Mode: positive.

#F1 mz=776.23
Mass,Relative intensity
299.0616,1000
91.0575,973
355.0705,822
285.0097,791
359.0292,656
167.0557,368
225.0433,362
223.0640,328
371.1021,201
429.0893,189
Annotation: Likely siloxane background ion. Estimated probability 0.95. Elutes at 12.6 min.

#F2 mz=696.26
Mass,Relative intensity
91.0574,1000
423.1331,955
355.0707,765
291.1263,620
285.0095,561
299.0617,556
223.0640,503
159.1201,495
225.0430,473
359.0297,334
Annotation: Likely siloxane background ion. Estimated probability 0.95. Elutes at 12.6 min.

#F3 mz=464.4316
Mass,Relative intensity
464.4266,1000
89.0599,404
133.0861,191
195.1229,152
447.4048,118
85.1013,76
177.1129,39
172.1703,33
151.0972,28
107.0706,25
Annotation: Low-mass fragments fit 172.1703 C10H22NO+, 133.0861 C6H13O3+, 107.0706 C4H11O3+, 89.0599 C4H9O2+, 85.1013 C6H13+. Often a marker: 133.0861 (polyethylene glycol unit), 89.0599 (polyethylene glycol unit); isomers are possible. Elutes at 12.6 min.

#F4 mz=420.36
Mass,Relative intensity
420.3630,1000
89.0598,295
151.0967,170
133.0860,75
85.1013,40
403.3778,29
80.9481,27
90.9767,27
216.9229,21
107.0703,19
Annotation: Low-mass fragments fit 151.0967 C6H15O4+, 133.0860 C6H13O3+, 107.0703 C4H11O3+, 89.0598 C4H9O2+, 85.1013 C6H13+. Often a marker: 133.0860 (polyethylene glycol unit), 89.0598 (polyethylene glycol unit); isomers are possible. Elutes at 12.7 min.

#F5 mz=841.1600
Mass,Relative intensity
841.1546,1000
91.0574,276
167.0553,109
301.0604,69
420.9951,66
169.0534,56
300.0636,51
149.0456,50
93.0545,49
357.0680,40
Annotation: Low-mass fragments fit 149.0456 C6H5N4O+, 93.0545 C3H9O3+. Elutes at 12.7 min.

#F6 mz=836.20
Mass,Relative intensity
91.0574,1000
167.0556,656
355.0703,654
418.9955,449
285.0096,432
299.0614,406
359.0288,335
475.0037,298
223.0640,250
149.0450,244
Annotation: Likely siloxane background ion. Estimated probability 0.95. Elutes at 12.8 min.

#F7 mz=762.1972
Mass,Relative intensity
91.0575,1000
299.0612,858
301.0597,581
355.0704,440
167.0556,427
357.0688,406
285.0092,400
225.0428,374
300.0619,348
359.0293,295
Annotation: No confident match or formula. Elutes at 12.8 min.

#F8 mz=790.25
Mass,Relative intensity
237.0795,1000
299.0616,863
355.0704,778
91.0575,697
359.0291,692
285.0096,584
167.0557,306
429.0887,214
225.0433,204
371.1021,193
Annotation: Likely siloxane background ion. Estimated probability 0.95. Elutes at 12.8 min.

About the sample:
Source given for the study: environmental samples
MS platform: Q Exactive
Preparation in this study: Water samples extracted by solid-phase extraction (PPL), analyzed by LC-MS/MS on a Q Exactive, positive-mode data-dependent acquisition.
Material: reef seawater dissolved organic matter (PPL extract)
Extract: solid-phase extraction (PPL)
Setting: coral reef, Moorea
Project: Environmental Metabolomics from coral reef DOM from Moorea
